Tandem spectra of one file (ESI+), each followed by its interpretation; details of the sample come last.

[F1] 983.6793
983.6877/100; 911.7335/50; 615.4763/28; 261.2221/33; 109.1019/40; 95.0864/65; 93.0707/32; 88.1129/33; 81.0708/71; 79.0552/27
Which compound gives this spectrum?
Low-mass fragments fit 109.1019 C8H13+, 95.0864 C7H11+, 93.0707 C7H9+, 88.1129 C5H14N+, 81.0708 C6H9+, 79.0552 C6H7+. RT 14.9 min.

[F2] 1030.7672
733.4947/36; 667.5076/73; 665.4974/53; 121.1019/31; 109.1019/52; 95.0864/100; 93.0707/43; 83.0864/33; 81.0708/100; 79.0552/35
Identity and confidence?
Low-mass fragments fit 121.1019 C9H13+, 109.1019 C8H13+, 95.0864 C7H11+, 93.0707 C7H9+, 83.0864 C6H11+, 81.0708 C6H9+, 79.0552 C6H7+. RT 14.9 min.

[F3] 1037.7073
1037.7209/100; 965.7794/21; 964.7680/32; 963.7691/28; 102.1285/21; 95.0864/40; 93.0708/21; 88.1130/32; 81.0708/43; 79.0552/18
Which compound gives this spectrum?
Low-mass fragments fit 102.1285 C6H16N+, 95.0864 C7H11+, 93.0708 C7H9+, 88.1130 C5H14N+, 81.0708 C6H9+, 79.0552 C6H7+. RT 14.9 min.

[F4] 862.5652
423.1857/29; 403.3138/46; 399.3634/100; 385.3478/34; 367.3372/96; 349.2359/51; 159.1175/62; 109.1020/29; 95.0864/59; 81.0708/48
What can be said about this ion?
Low-mass fragments fit 159.1175 C12H15+, 109.1020 C8H13+, 95.0864 C7H11+, 81.0708 C6H9+. RT 15.0 min.

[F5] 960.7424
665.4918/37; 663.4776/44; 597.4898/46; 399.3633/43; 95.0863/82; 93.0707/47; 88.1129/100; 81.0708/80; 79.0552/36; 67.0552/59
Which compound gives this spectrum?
Low-mass fragments fit 95.0863 C7H11+, 93.0707 C7H9+, 88.1129 C5H14N+, 81.0708 C6H9+, 79.0552 C6H7+, 67.0552 C5H7+. RT 15.0 min.

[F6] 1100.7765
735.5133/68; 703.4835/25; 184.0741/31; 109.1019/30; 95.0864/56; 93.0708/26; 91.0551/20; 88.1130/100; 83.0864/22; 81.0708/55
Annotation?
Low-mass fragments fit 109.1019 C8H13+, 95.0864 C7H11+, 93.0708 C7H9+, 91.0551 C7H7+, 88.1130 C5H14N+, 83.0864 C6H11+, 81.0708 C6H9+. Possible markers: 91.0551 (benzyl or tropylium). RT 15.0 min.

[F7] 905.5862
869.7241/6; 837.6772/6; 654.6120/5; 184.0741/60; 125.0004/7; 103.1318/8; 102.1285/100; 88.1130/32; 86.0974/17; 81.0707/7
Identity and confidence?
Low-mass fragments fit 102.1285 C6H16N+, 88.1130 C5H14N+, 86.0974 C5H12N+, 81.0707 C6H9+. RT 15.1 min.

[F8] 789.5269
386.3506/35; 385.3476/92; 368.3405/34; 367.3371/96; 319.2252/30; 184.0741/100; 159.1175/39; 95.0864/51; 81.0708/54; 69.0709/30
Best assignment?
Low-mass fragments fit 159.1175 C12H15+, 95.0864 C7H11+, 81.0708 C6H9+, 69.0709 C5H9+. RT 15.1 min.

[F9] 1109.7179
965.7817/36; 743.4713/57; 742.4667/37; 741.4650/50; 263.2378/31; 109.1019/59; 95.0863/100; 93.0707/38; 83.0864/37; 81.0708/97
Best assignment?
Low-mass fragments fit 109.1019 C8H13+, 95.0863 C7H11+, 93.0707 C7H9+, 83.0864 C6H11+, 81.0708 C6H9+. RT 15.2 min.

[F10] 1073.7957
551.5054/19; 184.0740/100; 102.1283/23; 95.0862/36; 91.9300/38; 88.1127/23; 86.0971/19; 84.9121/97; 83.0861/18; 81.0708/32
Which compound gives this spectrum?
Low-mass fragments fit 102.1283 C6H16N+, 95.0862 C7H11+, 88.1127 C5H14N+, 86.0971 C5H12N+, 83.0861 C6H11+, 81.0708 C6H9+. RT 15.2 min.

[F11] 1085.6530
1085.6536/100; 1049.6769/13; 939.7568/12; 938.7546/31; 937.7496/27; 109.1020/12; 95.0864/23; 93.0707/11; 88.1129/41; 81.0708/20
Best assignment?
Precursor loses HCl to 1049.6769. Low-mass fragments fit 109.1020 C8H13+, 95.0864 C7H11+, 93.0707 C7H9+, 88.1129 C5H14N+, 81.0708 C6H9+. RT 15.3 min.

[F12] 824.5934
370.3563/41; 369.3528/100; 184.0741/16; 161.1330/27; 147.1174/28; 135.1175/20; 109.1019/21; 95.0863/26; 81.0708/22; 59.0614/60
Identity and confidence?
Low-mass fragments fit 161.1330 C12H17+, 147.1174 C11H15+, 135.1175 C10H15+, 109.1019 C8H13+, 95.0863 C7H11+, 81.0708 C6H9+, 59.0614 C2H7N2+. RT 15.4 min.

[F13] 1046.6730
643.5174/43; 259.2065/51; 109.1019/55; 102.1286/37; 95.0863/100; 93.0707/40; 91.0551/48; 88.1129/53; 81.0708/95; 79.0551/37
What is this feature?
Low-mass fragments fit 109.1019 C8H13+, 102.1286 C6H16N+, 95.0863 C7H11+, 93.0707 C7H9+, 91.0551 C7H7+, 88.1129 C5H14N+, 81.0708 C6H9+, 79.0551 C6H7+. Possible markers: 91.0551 (benzyl or tropylium). RT 15.4 min.

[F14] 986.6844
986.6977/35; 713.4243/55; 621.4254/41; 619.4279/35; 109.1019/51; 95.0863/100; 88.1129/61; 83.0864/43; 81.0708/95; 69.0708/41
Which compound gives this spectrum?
Low-mass fragments fit 109.1019 C8H13+, 95.0863 C7H11+, 88.1129 C5H14N+, 83.0864 C6H11+, 81.0708 C6H9+, 69.0708 C5H9+. RT 15.4 min.

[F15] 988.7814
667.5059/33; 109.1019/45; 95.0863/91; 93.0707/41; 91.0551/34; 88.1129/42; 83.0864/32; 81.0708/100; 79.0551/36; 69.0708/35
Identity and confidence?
Low-mass fragments fit 109.1019 C8H13+, 95.0863 C7H11+, 93.0707 C7H9+, 91.0551 C7H7+, 88.1129 C5H14N+, 83.0864 C6H11+, 81.0708 C6H9+, 79.0551 C6H7+, 69.0708 C5H9+. Possible markers: 91.0551 (benzyl or tropylium). RT 15.4 min.

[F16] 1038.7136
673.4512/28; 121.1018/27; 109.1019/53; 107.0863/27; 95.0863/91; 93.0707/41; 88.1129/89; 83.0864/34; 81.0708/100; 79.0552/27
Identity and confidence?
Low-mass fragments fit 121.1018 C9H13+, 109.1019 C8H13+, 107.0863 C8H11+, 95.0863 C7H11+, 93.0707 C7H9+, 88.1129 C5H14N+, 83.0864 C6H11+, 81.0708 C6H9+, 79.0552 C6H7+. RT 15.6 min.

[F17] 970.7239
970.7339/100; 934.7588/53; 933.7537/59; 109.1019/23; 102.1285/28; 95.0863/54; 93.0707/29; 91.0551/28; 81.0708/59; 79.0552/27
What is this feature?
Tentative composition C60H101KNO6+. Another ion of the same compound would help confirm this. RT 15.6 min.
Assigned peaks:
m/z 970.7339 C60H101KNO6+ precursor
m/z 109.1019 C8H13+
m/z 102.1285 C6H16N+
m/z 95.0863 C7H11+
m/z 93.0707 C7H9+
m/z 91.0551 C7H7+
m/z 81.0708 C6H9+
m/z 79.0552 C6H7+

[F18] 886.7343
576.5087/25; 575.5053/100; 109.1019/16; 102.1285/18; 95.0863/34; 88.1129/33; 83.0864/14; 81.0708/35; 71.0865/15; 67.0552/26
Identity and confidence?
Low-mass fragments fit 109.1019 C8H13+, 102.1285 C6H16N+, 95.0863 C7H11+, 88.1129 C5H14N+, 83.0864 C6H11+, 81.0708 C6H9+, 71.0865 C5H11+, 67.0552 C5H7+. RT 15.6 min.

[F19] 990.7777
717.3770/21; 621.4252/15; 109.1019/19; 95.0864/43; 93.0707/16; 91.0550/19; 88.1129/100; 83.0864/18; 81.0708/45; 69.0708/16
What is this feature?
Low-mass fragments fit 109.1019 C8H13+, 95.0864 C7H11+, 93.0707 C7H9+, 91.0550 C7H7+, 88.1129 C5H14N+, 83.0864 C6H11+, 81.0708 C6H9+, 69.0708 C5H9+. Possible markers: 91.0550 (benzyl or tropylium). RT 15.7 min.

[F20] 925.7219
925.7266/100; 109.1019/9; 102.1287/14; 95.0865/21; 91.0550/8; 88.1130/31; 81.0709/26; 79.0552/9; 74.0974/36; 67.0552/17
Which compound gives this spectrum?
Composition C59H98NaO6+; not identified further. Class: Glycerolipids. RT 15.7 min.
Assigned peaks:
m/z 925.7266 C59H98NaO6+ precursor
m/z 109.1019 C8H13+
m/z 95.0865 C7H11+
m/z 91.0550 C7H7+
m/z 81.0709 C6H9+
m/z 79.0552 C6H7+
m/z 67.0552 C5H7+

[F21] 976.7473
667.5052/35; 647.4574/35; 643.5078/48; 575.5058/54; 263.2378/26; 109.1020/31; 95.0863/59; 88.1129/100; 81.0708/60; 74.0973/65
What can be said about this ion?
Low-mass fragments fit 109.1020 C8H13+, 95.0863 C7H11+, 88.1129 C5H14N+, 81.0708 C6H9+, 74.0973 C4H12N+. RT 15.8 min.

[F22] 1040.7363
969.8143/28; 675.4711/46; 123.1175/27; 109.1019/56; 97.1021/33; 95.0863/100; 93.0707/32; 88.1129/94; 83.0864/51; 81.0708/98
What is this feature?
Low-mass fragments fit 123.1175 C9H15+, 109.1019 C8H13+, 97.1021 C7H13+, 95.0863 C7H11+, 93.0707 C7H9+, 88.1129 C5H14N+, 83.0864 C6H11+, 81.0708 C6H9+. RT 15.8 min.

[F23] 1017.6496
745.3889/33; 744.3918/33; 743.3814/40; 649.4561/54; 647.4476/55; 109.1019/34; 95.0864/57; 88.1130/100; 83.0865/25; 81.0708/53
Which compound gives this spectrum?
Low-mass fragments fit 109.1019 C8H13+, 95.0864 C7H11+, 88.1130 C5H14N+, 83.0865 C6H11+, 81.0708 C6H9+. RT 15.9 min.

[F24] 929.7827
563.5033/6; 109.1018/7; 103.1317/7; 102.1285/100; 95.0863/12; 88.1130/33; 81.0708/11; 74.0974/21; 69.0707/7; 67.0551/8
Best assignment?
Low-mass fragments fit 109.1018 C8H13+, 102.1285 C6H16N+, 95.0863 C7H11+, 88.1130 C5H14N+, 81.0708 C6H9+, 74.0974 C4H12N+, 69.0707 C5H9+, 67.0551 C5H7+. RT 16.0 min.

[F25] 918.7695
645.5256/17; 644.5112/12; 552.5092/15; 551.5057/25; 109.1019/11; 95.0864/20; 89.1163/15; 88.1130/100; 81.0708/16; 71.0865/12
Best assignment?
Low-mass fragments fit 109.1019 C8H13+, 95.0864 C7H11+, 88.1130 C5H14N+, 81.0708 C6H9+, 71.0865 C5H11+. RT 16.2 min.

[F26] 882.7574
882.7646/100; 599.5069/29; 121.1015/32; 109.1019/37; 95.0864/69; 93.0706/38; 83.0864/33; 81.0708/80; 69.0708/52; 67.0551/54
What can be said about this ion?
Ion C56H100NO6+, likely [M+NH4]+ of C56H96O6; structure open. RT 16.2 min.
Assigned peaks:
m/z 882.7646 C56H100NO6+ precursor
m/z 599.5069 C39H67O4+
m/z 121.1015 C9H13+
m/z 109.1019 C8H13+
m/z 95.0864 C7H11+
m/z 93.0706 C7H9+
m/z 83.0864 C6H11+
m/z 81.0708 C6H9+
m/z 69.0708 C5H9+
m/z 67.0551 C5H7+

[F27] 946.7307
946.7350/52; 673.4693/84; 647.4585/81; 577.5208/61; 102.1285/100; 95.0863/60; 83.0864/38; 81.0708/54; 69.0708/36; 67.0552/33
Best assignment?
Low-mass fragments fit 102.1285 C6H16N+, 95.0863 C7H11+, 83.0864 C6H11+, 81.0708 C6H9+, 69.0708 C5H9+, 67.0552 C5H7+. RT 16.4 min.

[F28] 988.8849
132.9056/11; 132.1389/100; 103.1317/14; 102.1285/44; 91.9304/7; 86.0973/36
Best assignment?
Low-mass fragments fit 132.1389 C7H18NO+, 102.1285 C6H16N+, 86.0973 C5H12N+. Possible markers: 86.0973 (leucine or isoleucine immonium). RT 16.5 min.

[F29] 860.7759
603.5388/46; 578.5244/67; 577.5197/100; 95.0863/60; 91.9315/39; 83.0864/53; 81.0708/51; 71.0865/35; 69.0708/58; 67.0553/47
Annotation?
Tentative composition C52H103NNaO6+. Another ion of the same compound would help confirm this. RT 16.8 min.
Assigned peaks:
m/z 603.5388 C37H72NaO4+
m/z 95.0863 C7H11+
m/z 83.0864 C6H11+
m/z 81.0708 C6H9+
m/z 71.0865 C5H11+
m/z 69.0708 C5H9+
m/z 67.0553 C5H7+

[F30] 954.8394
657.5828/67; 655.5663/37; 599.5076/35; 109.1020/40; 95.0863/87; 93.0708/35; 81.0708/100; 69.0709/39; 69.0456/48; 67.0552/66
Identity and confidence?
Tentative composition C61H110NO6+. RT 16.8 min.

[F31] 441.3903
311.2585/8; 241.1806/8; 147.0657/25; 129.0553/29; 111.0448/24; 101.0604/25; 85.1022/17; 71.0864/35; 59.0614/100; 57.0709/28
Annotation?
Low-mass fragments fit 85.1022 C6H13+, 71.0864 C5H11+, 59.0614 C2H7N2+, 57.0709 C4H9+. RT 16.8 min.

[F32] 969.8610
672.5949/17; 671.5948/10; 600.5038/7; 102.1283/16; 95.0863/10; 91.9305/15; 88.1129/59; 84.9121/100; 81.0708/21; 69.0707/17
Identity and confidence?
Composition C61H113N2O6+; not identified further. Another ion of the same compound would help confirm this. RT 16.9 min.
Assigned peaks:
m/z 672.5949 C43H78NO4+
m/z 671.5948 C39H79N2O6+
m/z 600.5038 C38H66NO4+
m/z 102.1283 C6H16N+
m/z 95.0863 C7H11+
m/z 88.1129 C5H14N+
m/z 81.0708 C6H9+
m/z 69.0707 C5H9+

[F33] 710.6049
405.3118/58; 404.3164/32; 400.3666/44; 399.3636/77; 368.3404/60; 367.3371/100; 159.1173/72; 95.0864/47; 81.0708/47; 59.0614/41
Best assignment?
Tentative composition C44H83ClNO3+. The selected precursor is its M+2 isotope peak. RT 17.0 min.

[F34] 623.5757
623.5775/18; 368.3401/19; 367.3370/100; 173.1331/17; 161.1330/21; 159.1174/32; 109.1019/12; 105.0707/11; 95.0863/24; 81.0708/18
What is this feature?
Tentative composition C43H75O2+. RT 17.0 min.
Assigned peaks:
m/z 623.5775 C43H75O2+ precursor
m/z 367.3370 C27H43+
m/z 173.1331 C13H17+
m/z 161.1330 C12H17+
m/z 159.1174 C12H15+
m/z 109.1019 C8H13+
m/z 105.0707 C8H9+
m/z 95.0863 C7H11+
m/z 81.0708 C6H9+
Ranked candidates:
CCCCCCCCCCCCCCCC(=O)OC1CCC2(C)C(=CC=C3C2CCC2(C)C3CCC2C(C)CCCC(C)C)C1 as [M+H]+, p=0.17
CCCCCCCCCCCCCCCC(=O)OC1CCC2(C)C3CCC4(C)C(C(C)CCCC(C)C)CCC4C3CC3OC32C1 as [M+H-H2O]+, p=0.04
not listed, p=0.79

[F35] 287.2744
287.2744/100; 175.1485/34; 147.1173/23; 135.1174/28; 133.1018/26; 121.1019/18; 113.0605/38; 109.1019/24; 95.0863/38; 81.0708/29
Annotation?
Composition C21H35+; not identified further. RT 17.3 min.
Assigned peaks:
m/z 287.2744 C21H35+ precursor
m/z 175.1485 C13H19+ (C8H16 lost)
m/z 147.1173 C11H15+ (C10H20 lost)
m/z 135.1174 C10H15+ (C11H20 lost)
m/z 133.1018 C10H13+ (C11H22 lost)
m/z 121.1019 C9H13+ (C12H22 lost)
m/z 109.1019 C8H13+ (C13H22 lost)
m/z 95.0863 C7H11+ (C14H24 lost)
m/z 81.0708 C6H9+

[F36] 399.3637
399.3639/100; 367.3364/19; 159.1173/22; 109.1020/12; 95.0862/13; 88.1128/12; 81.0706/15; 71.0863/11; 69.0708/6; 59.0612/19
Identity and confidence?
Tentative composition C28H47O+. Class: Steroids and steroid derivatives. RT 17.4 min.
Assigned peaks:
m/z 399.3639 C28H47O+ precursor
m/z 367.3364 C27H43+ (CH4O lost)
m/z 159.1173 C12H15+
m/z 109.1020 C8H13+
m/z 95.0862 C7H11+
m/z 81.0706 C6H9+
m/z 71.0863 C5H11+
m/z 69.0708 C5H9+
Ranked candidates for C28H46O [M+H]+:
COC1CCC2(C)C(=CC=C3C2CCC2(C)C3CCC2C(C)CCCC(C)C)C1, p=0.10
CCC(C)CCCC(C)C1CCC2C3=CCC4CC(=O)CCC4(C)C3CCC21C, p=0.03
not listed, p=0.87

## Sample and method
Sample origin: Homo sapiens
MS platform: Q-Exactive
Preparation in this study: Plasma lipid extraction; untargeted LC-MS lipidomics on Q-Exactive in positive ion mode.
Clinical group: early-stage lung cancer
Method: positive mode LC-MS, Q-Exactive
Material: plasma
Data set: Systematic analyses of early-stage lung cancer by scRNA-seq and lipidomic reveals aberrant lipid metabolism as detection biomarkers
